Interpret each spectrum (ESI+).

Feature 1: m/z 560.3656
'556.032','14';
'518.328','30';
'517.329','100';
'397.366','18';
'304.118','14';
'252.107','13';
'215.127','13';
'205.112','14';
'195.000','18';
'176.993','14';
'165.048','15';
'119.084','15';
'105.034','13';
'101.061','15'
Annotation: Tentatively the lipid LPE 22:0 (C27H56NO7P, [M+Na]+). This scan alone may not settle the call. (p = 0.51). Eluted at 9.0 min.
Peak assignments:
- 176.993 = C3H7NaO5P+
- 215.127 = C11H19O4+
- 397.366 = C25H49O3+
- 517.329 = C25H51NaO7P+ (loss of C2H5N)

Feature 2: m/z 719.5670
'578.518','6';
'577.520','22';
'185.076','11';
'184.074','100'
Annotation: Ion formula probably C39H80N2O7P+. Another ion of the same compound would help confirm this. (p = 0.54). Eluted at 8.3 min.
Peak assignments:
- 184.074 = C5H15NO4P+

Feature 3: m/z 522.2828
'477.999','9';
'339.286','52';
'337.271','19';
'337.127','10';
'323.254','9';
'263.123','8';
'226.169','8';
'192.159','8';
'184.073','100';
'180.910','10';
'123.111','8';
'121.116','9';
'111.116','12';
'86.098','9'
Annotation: Ion formula probably C24H45NO9P+. (p = 0.63). Eluted at 6.4 min.
Peak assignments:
- 111.116 = C8H15+
- 184.073 = C5H15NO4P+
- 192.159 = C9H22NO3+
- 337.271 = C21H37O3+

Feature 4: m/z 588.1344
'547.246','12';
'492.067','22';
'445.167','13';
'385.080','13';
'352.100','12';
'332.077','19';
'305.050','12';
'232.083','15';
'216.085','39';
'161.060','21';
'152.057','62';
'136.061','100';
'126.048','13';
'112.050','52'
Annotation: Small ions: 112.050 C4H6N3O+. Eluted at 2.7 min.

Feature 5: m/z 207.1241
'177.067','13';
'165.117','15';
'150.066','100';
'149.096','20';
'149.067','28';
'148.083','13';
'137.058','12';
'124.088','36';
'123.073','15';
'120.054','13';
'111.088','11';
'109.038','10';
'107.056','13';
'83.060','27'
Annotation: Ion formula probably C10H15N4O+. Another ion of the same compound would help confirm this. Eluted at 11.7 min.

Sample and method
Study organism: Pseudomonas aeruginosa group
Mass spectrometer: maXis
Health: cystic fibrosis
Setting: pH 7
Material: sputum culture in artificial CF medium
Study: WinCF pH Experiments
